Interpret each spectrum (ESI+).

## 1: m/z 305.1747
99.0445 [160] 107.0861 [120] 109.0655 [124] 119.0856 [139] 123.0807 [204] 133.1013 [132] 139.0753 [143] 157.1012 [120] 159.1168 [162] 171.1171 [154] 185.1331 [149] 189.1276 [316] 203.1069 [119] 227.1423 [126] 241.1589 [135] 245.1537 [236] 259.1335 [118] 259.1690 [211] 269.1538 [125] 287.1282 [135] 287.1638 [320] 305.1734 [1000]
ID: Mass differences fit H2O to 287.1638, CH2O2 to 259.1690, C2H4O2 to 245.1537, C6H10O4 to 159.1168. By mass alone: 171.1171 C13H15+, 159.1168 C12H15+, 123.0807 C8H11O+, 119.0856 C9H11+, 109.0655 C7H9O+, 107.0861 C8H11+, 99.0445 C5H7O2+. No formula scored well. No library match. Eluted at 499 s.

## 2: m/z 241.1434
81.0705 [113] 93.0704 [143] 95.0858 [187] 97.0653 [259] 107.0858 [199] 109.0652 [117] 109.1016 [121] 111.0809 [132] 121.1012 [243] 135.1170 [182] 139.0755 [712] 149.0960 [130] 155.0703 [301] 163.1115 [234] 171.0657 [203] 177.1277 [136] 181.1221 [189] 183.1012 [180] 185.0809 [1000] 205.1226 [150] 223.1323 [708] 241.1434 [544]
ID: Ion C13H21O4+, likely [M+H]+ of C13H20O4; structure open. Eluted at 518 s.
Fragment ions: m/z 81.0705 C6H9+; m/z 93.0704 C7H9+; m/z 95.0858 C7H11+; m/z 97.0653 C6H9O+; m/z 107.0858 C8H11+; m/z 109.0652 C7H9O+; m/z 109.1016 C8H13+; m/z 111.0809 C7H11O+; m/z 121.1012 C9H13+; m/z 135.1170 C10H15+; m/z 139.0755 C8H11O2+; m/z 149.0960 C10H13O+ (C3H8O3 lost); m/z 155.0703 C8H11O3+ (C5H10O lost); m/z 163.1115 C11H15O+ (C2H6O3 lost); m/z 171.0657 C8H11O4+ (C5H10 lost); m/z 177.1277 C12H17O+ (CH2O2 + H2O lost); m/z 181.1221 C11H17O2+ (C2H4O2 lost); m/z 183.1012 C10H15O3+ (C3H6O lost); m/z 185.0809 C9H13O4+ (C4H8 lost); m/z 205.1226 C13H17O2+ (2 H2O lost); m/z 241.1434 C13H21O4+ (precursor)

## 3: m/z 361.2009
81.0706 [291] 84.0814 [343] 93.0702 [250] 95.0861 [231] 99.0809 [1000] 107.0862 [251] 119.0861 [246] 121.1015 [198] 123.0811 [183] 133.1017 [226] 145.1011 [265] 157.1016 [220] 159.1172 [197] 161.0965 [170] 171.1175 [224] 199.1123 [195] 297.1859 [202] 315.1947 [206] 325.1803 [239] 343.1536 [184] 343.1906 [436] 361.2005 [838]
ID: Mass differences fit H2O to 343.1906, 2 H2O to 325.1803, CH2O2 + H2O to 297.1859. By mass alone: 171.1175 C13H15+, 159.1172 C12H15+, 123.0811 C8H11O+, 121.1015 C9H13+, 119.0861 C9H11+, 107.0862 C8H11+, 99.0809 C6H11O+, 95.0861 C7H11+, 93.0702 C7H9+, 84.0814 C5H10N+, 81.0706 C6H9+. No formula scored well. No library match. Eluted at 542 s.

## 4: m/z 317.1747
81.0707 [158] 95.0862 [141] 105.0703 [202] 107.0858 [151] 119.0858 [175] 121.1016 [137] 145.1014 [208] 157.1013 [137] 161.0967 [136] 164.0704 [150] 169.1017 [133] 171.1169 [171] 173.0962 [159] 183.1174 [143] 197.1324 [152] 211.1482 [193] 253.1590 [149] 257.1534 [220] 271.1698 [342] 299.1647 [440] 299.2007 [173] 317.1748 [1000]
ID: Ion C19H25O4+, likely [M+H]+ of C19H24O4; structure open. Eluted at 533 s.
Fragment ions: m/z 81.0707 C6H9+; m/z 95.0862 C7H11+; m/z 105.0703 C8H9+; m/z 107.0858 C8H11+; m/z 119.0858 C9H11+; m/z 121.1016 C9H13+; m/z 161.0967 C11H13O+; m/z 169.1017 C13H13+; m/z 171.1169 C13H15+; m/z 183.1174 C14H15+; m/z 197.1324 C15H17+; m/z 211.1482 C16H19+; m/z 253.1590 C18H21O+ (CH2O2 + H2O lost); m/z 257.1534 C17H21O2+ (C2H4O2 lost); m/z 271.1698 C18H23O2+ (CH2O2 lost); m/z 299.1647 C19H23O3+ (H2O lost); m/z 317.1748 C19H25O4+ (precursor)

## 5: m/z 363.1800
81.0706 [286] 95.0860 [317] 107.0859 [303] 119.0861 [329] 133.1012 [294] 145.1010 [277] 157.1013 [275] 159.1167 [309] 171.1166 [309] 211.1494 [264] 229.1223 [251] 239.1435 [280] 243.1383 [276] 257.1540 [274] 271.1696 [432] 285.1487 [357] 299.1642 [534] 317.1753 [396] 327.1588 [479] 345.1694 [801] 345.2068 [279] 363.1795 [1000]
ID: Ion C20H27O6+, likely [M+H]+ of C20H26O6; structure open. Eluted at 479 s.
Fragment ions: m/z 81.0706 C6H9+; m/z 95.0860 C7H11+; m/z 107.0859 C8H11+; m/z 119.0861 C9H11+; m/z 159.1167 C12H15+; m/z 171.1166 C13H15+; m/z 211.1494 C16H19+; m/z 229.1223 C15H17O2+; m/z 239.1435 C17H19O+; m/z 243.1383 C16H19O2+; m/z 257.1540 C17H21O2+; m/z 271.1696 C18H23O2+ (C2H4O4 lost); m/z 285.1487 C18H21O3+ (C2H6O3 lost); m/z 299.1642 C19H23O3+ (CH2O2 + H2O lost); m/z 317.1753 C19H25O4+ (CH2O2 lost); m/z 363.1795 C20H27O6+ (precursor)

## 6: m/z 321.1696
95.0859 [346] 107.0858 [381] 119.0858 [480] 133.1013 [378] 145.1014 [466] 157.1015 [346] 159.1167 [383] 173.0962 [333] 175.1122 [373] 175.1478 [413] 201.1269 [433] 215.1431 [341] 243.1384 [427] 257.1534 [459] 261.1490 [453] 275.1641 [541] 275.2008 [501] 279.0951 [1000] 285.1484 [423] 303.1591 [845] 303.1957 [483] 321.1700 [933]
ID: Ion C18H25O5+, likely [M+H]+ of C18H24O5; structure open. Eluted at 500 s.
Fragment ions: m/z 95.0859 C7H11+; m/z 107.0858 C8H11+; m/z 119.0858 C9H11+; m/z 159.1167 C12H15+; m/z 175.1122 C12H15O+; m/z 175.1478 C13H19+; m/z 215.1431 C15H19O+; m/z 243.1384 C16H19O2+ (C2H6O3 lost); m/z 257.1534 C17H21O2+ (CH2O2 + H2O lost); m/z 261.1490 C16H21O3+ (C2H4O2 lost); m/z 275.1641 C17H23O3+ (CH2O2 lost); m/z 285.1484 C18H21O3+ (2 H2O lost); m/z 303.1591 C18H23O4+ (H2O lost); m/z 321.1700 C18H25O5+ (precursor)

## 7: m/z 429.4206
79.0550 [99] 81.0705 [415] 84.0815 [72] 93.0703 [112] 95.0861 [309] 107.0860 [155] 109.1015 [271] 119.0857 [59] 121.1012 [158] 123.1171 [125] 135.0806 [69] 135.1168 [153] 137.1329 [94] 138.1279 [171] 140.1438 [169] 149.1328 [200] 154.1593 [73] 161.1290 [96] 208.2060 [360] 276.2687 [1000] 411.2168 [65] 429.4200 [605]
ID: [M+H]+ of C29H52N2; a weak lead is CC(C)=CCNCCCCN(CC=C(C)C)CC1C(C)=CCC2C(C)(C)CCCC12C or something close to it. Eluted at 532 s.
Structure candidates for C29H52N2 [M+H]+, most likely first: 0.19 CC(C)=CCNCCCCN(CC=C(C)C)CC1C(C)=CCC2C(C)(C)CCCC12C; 0.10 CC(C)=CCCC(C)=CCCC(C)=CCNCCCCNCC=C(C)CCC=C(C)C (in silico); 0.71 something else
Fragment ions: m/z 79.0550 C6H7+; m/z 81.0705 C6H9+; m/z 84.0815 C5H10N+; m/z 93.0703 C7H9+; m/z 95.0861 C7H11+; m/z 107.0860 C8H11+; m/z 109.1015 C8H13+; m/z 119.0857 C9H11+; m/z 121.1012 C9H13+; m/z 123.1171 C9H15+; m/z 135.1168 C10H15+; m/z 137.1329 C10H17+; m/z 138.1279 C9H16N+; m/z 140.1438 C9H18N+; m/z 149.1328 C11H17+; m/z 154.1593 C10H20N+; m/z 208.2060 C14H26N+; m/z 276.2687 C19H34N+; m/z 429.4200 C29H53N2+ (precursor)

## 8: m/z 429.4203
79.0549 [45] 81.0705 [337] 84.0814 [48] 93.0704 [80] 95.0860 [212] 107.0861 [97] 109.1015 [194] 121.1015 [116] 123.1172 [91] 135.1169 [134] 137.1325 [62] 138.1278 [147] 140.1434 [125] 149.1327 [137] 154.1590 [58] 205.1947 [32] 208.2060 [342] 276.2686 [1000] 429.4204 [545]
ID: [M+H]+ of C29H52N2; a weak lead is CC(C)=CCNCCCCN(CC=C(C)C)CC1C(C)=CCC2C(C)(C)CCCC12C or something close to it. Eluted at 526 s.
Structure candidates for C29H52N2 [M+H]+, most likely first: 0.19 CC(C)=CCNCCCCN(CC=C(C)C)CC1C(C)=CCC2C(C)(C)CCCC12C; 0.10 CC(C)=CCCC(C)=CCCC(C)=CCNCCCCNCC=C(C)CCC=C(C)C (in silico); 0.71 something else
Fragment ions: m/z 79.0549 C6H7+; m/z 81.0705 C6H9+; m/z 84.0814 C5H10N+; m/z 93.0704 C7H9+; m/z 95.0860 C7H11+; m/z 107.0861 C8H11+; m/z 109.1015 C8H13+; m/z 121.1015 C9H13+; m/z 123.1172 C9H15+; m/z 135.1169 C10H15+; m/z 137.1325 C10H17+; m/z 138.1278 C9H16N+; m/z 140.1434 C9H18N+; m/z 149.1327 C11H17+; m/z 154.1590 C10H20N+; m/z 208.2060 C14H26N+; m/z 276.2686 C19H34N+; m/z 429.4204 C29H53N2+ (precursor)

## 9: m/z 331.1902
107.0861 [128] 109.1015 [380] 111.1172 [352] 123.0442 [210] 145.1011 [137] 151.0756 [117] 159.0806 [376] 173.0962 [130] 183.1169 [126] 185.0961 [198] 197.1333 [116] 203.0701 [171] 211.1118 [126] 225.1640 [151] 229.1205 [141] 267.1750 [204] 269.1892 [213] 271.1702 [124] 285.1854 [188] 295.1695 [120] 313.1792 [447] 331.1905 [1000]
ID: Ion formula C20H27O4+; adduct and structure open. Eluted at 536 s.
Fragment ions: m/z 107.0861 C8H11+; m/z 109.1015 C8H13+; m/z 111.1172 C8H15+; m/z 123.0442 C7H7O2+; m/z 151.0756 C9H11O2+; m/z 159.0806 C11H11O+; m/z 183.1169 C14H15+; m/z 185.0961 C13H13O+; m/z 197.1333 C15H17+; m/z 203.0701 C12H11O3+; m/z 211.1118 C15H15O+; m/z 225.1640 C17H21+; m/z 267.1750 C19H23O+ (CH2O2 + H2O lost); m/z 271.1702 C18H23O2+ (C2H4O2 lost); m/z 285.1854 C19H25O2+ (CH2O2 lost); m/z 295.1695 C20H23O2+ (2 H2O lost); m/z 331.1905 C20H27O4+ (precursor)

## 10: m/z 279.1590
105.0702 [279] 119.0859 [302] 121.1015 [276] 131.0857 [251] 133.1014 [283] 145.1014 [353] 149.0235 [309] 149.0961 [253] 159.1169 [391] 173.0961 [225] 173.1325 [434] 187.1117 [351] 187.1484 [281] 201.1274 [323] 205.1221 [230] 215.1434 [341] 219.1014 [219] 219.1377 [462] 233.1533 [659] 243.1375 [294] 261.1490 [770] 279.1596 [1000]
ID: Ion C16H23O4+, likely [M+H]+ of C16H22O4; structure open. Eluted at 496 s.
Fragment ions: m/z 105.0702 C8H9+; m/z 119.0859 C9H11+; m/z 121.1015 C9H13+; m/z 131.0857 C10H11+; m/z 149.0235 C8H5O3+; m/z 149.0961 C10H13O+; m/z 159.1169 C12H15+; m/z 173.1325 C13H17+; m/z 187.1117 C13H15O+ (C3H8O3 lost); m/z 187.1484 C14H19+ (C2H4O4 lost); m/z 201.1274 C14H17O+ (C2H6O3 lost); m/z 205.1221 C13H17O2+ (C3H6O2 lost); m/z 215.1434 C15H19O+ (CH2O2 + H2O lost); m/z 219.1014 C13H15O3+ (C3H8O lost); m/z 219.1377 C14H19O2+ (C2H4O2 lost); m/z 233.1533 C15H21O2+ (CH2O2 lost); m/z 261.1490 C16H21O3+ (H2O lost); m/z 279.1596 C16H23O4+ (precursor)

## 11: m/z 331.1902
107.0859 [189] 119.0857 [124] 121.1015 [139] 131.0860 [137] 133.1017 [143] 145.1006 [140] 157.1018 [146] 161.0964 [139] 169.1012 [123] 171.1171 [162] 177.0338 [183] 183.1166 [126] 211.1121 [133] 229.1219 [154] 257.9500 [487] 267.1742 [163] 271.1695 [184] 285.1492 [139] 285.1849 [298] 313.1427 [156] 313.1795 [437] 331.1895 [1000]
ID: Ion formula C20H27O4+; adduct and structure open. Eluted at 524 s.
Fragment ions: m/z 107.0859 C8H11+; m/z 119.0857 C9H11+; m/z 121.1015 C9H13+; m/z 131.0860 C10H11+; m/z 161.0964 C11H13O+; m/z 169.1012 C13H13+; m/z 171.1171 C13H15+; m/z 183.1166 C14H15+; m/z 211.1121 C15H15O+; m/z 267.1742 C19H23O+ (CH2O2 + H2O lost); m/z 271.1695 C18H23O2+ (C2H4O2 lost); m/z 285.1492 C18H21O3+ (C2H6O lost); m/z 285.1849 C19H25O2+ (CH2O2 lost); m/z 331.1895 C20H27O4+ (precursor)

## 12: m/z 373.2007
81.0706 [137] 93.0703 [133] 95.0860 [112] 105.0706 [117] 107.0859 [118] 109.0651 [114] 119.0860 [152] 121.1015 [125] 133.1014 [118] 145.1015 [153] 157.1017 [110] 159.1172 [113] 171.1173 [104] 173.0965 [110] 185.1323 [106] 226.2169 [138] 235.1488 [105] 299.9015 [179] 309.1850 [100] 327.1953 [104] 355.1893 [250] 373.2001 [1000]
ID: Ion formula C22H29O5+; adduct and structure open. Eluted at 539 s.
Fragment ions: m/z 81.0706 C6H9+; m/z 93.0703 C7H9+; m/z 95.0860 C7H11+; m/z 105.0706 C8H9+; m/z 107.0859 C8H11+; m/z 109.0651 C7H9O+; m/z 119.0860 C9H11+; m/z 121.1015 C9H13+; m/z 159.1172 C12H15+; m/z 171.1173 C13H15+; m/z 185.1323 C14H17+; m/z 235.1488 C18H19+; m/z 309.1850 C21H25O2+ (CH2O2 + H2O lost); m/z 373.2001 C22H29O5+ (precursor)

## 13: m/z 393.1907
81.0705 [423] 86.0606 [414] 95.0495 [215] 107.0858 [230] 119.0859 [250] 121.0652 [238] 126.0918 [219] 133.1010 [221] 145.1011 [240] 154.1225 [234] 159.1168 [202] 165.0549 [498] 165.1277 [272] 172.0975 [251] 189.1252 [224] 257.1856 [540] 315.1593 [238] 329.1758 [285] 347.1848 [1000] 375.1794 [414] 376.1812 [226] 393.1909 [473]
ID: Ion C21H29O7+, likely [M+H]+ of C21H28O7; structure open. Eluted at 475 s.
Fragment ions: m/z 81.0705 C6H9+; m/z 95.0495 C6H7O+; m/z 107.0858 C8H11+; m/z 119.0859 C9H11+; m/z 121.0652 C8H9O+; m/z 159.1168 C12H15+; m/z 165.0549 C9H9O3+; m/z 165.1277 C11H17O+; m/z 315.1593 C19H23O4+ (C2H6O3 lost); m/z 329.1758 C20H25O4+ (CH2O2 + H2O lost); m/z 393.1909 C21H29O7+ (precursor)

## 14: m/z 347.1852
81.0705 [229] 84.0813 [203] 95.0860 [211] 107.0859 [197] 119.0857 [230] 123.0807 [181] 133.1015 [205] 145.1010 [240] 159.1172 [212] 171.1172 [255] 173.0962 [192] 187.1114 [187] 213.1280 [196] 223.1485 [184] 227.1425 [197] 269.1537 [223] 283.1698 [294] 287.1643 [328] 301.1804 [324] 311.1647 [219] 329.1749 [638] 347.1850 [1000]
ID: Mass differences fit H2O to 329.1749, CH2O2 to 301.1804, C2H4O2 to 287.1643, CH2O2 + H2O to 283.1698. By mass alone: 171.1172 C13H15+, 159.1172 C12H15+, 123.0807 C8H11O+, 119.0857 C9H11+, 107.0859 C8H11+, 95.0860 C7H11+, 84.0813 C5H10N+, 81.0705 C6H9+. No formula scored well. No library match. Eluted at 520 s.

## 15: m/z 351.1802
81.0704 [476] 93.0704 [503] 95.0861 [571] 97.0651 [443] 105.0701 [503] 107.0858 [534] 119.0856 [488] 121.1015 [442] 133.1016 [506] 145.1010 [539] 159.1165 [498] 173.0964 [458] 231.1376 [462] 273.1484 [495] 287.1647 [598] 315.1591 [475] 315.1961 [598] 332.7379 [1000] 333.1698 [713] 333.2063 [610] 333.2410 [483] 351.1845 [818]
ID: Ion C19H27O6+, likely [M+H]+ of C19H26O6; structure open. Eluted at 492 s.
Fragment ions: m/z 81.0704 C6H9+; m/z 93.0704 C7H9+; m/z 95.0861 C7H11+; m/z 97.0651 C6H9O+; m/z 105.0701 C8H9+; m/z 107.0858 C8H11+; m/z 119.0856 C9H11+; m/z 121.1015 C9H13+; m/z 159.1165 C12H15+; m/z 231.1376 C15H19O2+; m/z 273.1484 C17H21O3+ (C2H6O3 lost); m/z 287.1647 C18H23O3+ (CH2O2 + H2O lost); m/z 315.1591 C19H23O4+ (2 H2O lost); m/z 333.1698 C19H25O5+ (H2O lost); m/z 351.1845 C19H27O6+ (precursor)

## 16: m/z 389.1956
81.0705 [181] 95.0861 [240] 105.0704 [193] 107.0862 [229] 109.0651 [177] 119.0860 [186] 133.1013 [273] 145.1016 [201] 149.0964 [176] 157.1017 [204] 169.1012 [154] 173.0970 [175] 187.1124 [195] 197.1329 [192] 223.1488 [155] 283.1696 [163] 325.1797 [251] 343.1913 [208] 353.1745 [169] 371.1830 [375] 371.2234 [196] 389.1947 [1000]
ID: Ion formula C22H29O6+; adduct and structure open. Eluted at 512 s.
Fragment ions: m/z 81.0705 C6H9+; m/z 95.0861 C7H11+; m/z 105.0704 C8H9+; m/z 107.0862 C8H11+; m/z 109.0651 C7H9O+; m/z 119.0860 C9H11+; m/z 149.0964 C10H13O+; m/z 169.1012 C13H13+; m/z 187.1124 C13H15O+; m/z 197.1329 C15H17+; m/z 223.1488 C17H19+; m/z 283.1696 C19H23O2+; m/z 343.1913 C21H27O4+ (CH2O2 lost); m/z 389.1947 C22H29O6+ (precursor)

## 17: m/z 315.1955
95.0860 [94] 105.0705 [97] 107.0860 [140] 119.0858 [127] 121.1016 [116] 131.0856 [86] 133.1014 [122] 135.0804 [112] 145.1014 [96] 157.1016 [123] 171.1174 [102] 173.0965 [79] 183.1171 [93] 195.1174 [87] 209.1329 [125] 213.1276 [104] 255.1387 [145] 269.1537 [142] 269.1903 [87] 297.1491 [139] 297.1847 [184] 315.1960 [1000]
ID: Ion formula C20H27O3+; adduct and structure open. Eluted at 541 s.
Fragment ions: m/z 95.0860 C7H11+; m/z 105.0705 C8H9+; m/z 107.0860 C8H11+; m/z 119.0858 C9H11+; m/z 121.1016 C9H13+; m/z 131.0856 C10H11+; m/z 135.0804 C9H11O+; m/z 171.1174 C13H15+; m/z 183.1171 C14H15+; m/z 195.1174 C15H15+; m/z 209.1329 C16H17+; m/z 213.1276 C15H17O+; m/z 255.1387 C17H19O2+ (C3H8O lost); m/z 269.1537 C18H21O2+ (C2H6O lost); m/z 269.1903 C19H25O+ (CH2O2 lost); m/z 315.1960 C20H27O3+ (precursor)

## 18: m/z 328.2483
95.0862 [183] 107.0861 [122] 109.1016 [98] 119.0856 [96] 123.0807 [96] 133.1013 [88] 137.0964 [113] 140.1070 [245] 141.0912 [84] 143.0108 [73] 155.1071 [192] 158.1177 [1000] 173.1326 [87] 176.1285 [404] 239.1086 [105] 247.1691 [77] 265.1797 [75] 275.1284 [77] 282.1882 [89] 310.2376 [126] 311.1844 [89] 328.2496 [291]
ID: [M+H]+ of C18H33NO4; best candidate, uncertain: CC(C)CC1NC(=O)CCCCCCCC(C)OC(=O)CC1O. Eluted at 538 s.
Structure candidates for C18H33NO4 [M+H]+, most likely first: 0.50 CC(C)CC1NC(=O)CCCCCCCC(C)OC(=O)CC1O; 0.50 something else
Fragment ions: m/z 95.0862 C7H11+; m/z 107.0861 C8H11+; m/z 109.1016 C8H13+; m/z 119.0856 C9H11+; m/z 123.0807 C8H11O+; m/z 137.0964 C9H13O+; m/z 140.1070 C8H14NO+; m/z 141.0912 C8H13O2+; m/z 155.1071 C9H15O2+; m/z 158.1177 C8H16NO2+; m/z 173.1326 C13H17+; m/z 176.1285 C8H18NO3+; m/z 247.1691 C16H23O2+ (C2H11NO2 lost); m/z 265.1797 C16H25O3+ (C2H9NO lost); m/z 310.2376 C18H32NO3+ (H2O lost); m/z 328.2496 C18H34NO4+ (precursor)

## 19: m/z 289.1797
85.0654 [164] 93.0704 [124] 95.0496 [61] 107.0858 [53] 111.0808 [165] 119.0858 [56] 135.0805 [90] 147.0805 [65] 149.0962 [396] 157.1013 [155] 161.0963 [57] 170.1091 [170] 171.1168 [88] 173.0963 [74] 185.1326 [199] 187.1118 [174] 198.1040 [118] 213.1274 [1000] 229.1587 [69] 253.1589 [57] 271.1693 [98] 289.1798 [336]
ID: Ion formula C18H25O3+; adduct and structure open. A better scan would help confirm this. Eluted at 471 s.
Fragment ions: m/z 85.0654 C5H9O+; m/z 93.0704 C7H9+; m/z 95.0496 C6H7O+; m/z 107.0858 C8H11+; m/z 111.0808 C7H11O+; m/z 119.0858 C9H11+; m/z 135.0805 C9H11O+; m/z 147.0805 C10H11O+; m/z 149.0962 C10H13O+; m/z 161.0963 C11H13O+; m/z 170.1091 C13H14+•; m/z 171.1168 C13H15+; m/z 185.1326 C14H17+; m/z 187.1118 C13H15O+; m/z 198.1040 C14H14O+•; m/z 213.1274 C15H17O+ (C3H8O2 lost); m/z 229.1587 C16H21O+ (C2H4O2 lost); m/z 253.1589 C18H21O+ (2 H2O lost); m/z 271.1693 C18H23O2+ (H2O lost); m/z 289.1798 C18H25O3+ (precursor)

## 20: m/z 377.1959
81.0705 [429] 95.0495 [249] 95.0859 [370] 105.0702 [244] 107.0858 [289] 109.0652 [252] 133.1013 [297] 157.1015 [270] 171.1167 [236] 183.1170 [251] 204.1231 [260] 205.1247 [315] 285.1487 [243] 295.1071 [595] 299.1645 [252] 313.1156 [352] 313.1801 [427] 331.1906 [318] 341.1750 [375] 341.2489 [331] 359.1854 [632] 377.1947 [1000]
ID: Ion C21H29O6+, likely [M+H]+ of C21H28O6; structure open. Eluted at 472 s.
Fragment ions: m/z 81.0705 C6H9+; m/z 95.0495 C6H7O+; m/z 95.0859 C7H11+; m/z 105.0702 C8H9+; m/z 107.0858 C8H11+; m/z 109.0652 C7H9O+; m/z 171.1167 C13H15+; m/z 183.1170 C14H15+; m/z 285.1487 C18H21O3+ (C3H8O3 lost); m/z 299.1645 C19H23O3+ (C2H6O3 lost); m/z 313.1801 C20H25O3+ (CH2O2 + H2O lost); m/z 331.1906 C20H27O4+ (CH2O2 lost); m/z 341.1750 C21H25O4+ (2 H2O lost); m/z 359.1854 C21H27O5+ (H2O lost); m/z 377.1947 C21H29O6+ (precursor)

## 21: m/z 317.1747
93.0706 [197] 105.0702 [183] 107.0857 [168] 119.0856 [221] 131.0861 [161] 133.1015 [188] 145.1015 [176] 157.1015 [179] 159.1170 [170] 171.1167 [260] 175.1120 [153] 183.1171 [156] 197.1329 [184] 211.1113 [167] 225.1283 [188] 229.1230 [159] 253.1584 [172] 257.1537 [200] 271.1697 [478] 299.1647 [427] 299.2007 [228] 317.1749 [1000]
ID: Ion C19H25O4+, likely [M+H]+ of C19H24O4; structure open. Eluted at 519 s.
Fragment ions: m/z 93.0706 C7H9+; m/z 105.0702 C8H9+; m/z 107.0857 C8H11+; m/z 119.0856 C9H11+; m/z 131.0861 C10H11+; m/z 159.1170 C12H15+; m/z 171.1167 C13H15+; m/z 175.1120 C12H15O+; m/z 183.1171 C14H15+; m/z 197.1329 C15H17+; m/z 211.1113 C15H15O+; m/z 225.1283 C16H17O+ (C3H8O3 lost); m/z 229.1230 C15H17O2+ (C4H8O2 lost); m/z 253.1584 C18H21O+ (CH2O2 + H2O lost); m/z 257.1537 C17H21O2+ (C2H4O2 lost); m/z 271.1697 C18H23O2+ (CH2O2 lost); m/z 299.1647 C19H23O3+ (H2O lost); m/z 317.1749 C19H25O4+ (precursor)

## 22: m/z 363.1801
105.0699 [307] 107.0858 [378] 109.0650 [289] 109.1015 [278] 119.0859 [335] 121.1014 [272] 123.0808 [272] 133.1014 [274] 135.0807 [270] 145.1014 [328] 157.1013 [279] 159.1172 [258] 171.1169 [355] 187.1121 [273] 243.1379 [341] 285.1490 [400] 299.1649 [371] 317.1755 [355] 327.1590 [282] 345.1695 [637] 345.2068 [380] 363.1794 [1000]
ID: Ion C20H27O6+, likely [M+H]+ of C20H26O6; structure open. Eluted at 506 s.
Fragment ions: m/z 105.0699 C8H9+; m/z 107.0858 C8H11+; m/z 109.0650 C7H9O+; m/z 109.1015 C8H13+; m/z 119.0859 C9H11+; m/z 121.1014 C9H13+; m/z 123.0808 C8H11O+; m/z 135.0807 C9H11O+; m/z 159.1172 C12H15+; m/z 171.1169 C13H15+; m/z 187.1121 C13H15O+; m/z 243.1379 C16H19O2+; m/z 285.1490 C18H21O3+ (C2H6O3 lost); m/z 299.1649 C19H23O3+ (CH2O2 + H2O lost); m/z 317.1755 C19H25O4+ (CH2O2 lost); m/z 327.1590 C20H23O4+ (2 H2O lost); m/z 363.1794 C20H27O6+ (precursor)

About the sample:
Source given for the study: environmental samples
Instrument: Q Exactive
Preparation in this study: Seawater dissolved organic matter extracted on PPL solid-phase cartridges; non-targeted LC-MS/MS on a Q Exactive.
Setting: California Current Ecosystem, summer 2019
Extract: PPL solid-phase extraction
Material: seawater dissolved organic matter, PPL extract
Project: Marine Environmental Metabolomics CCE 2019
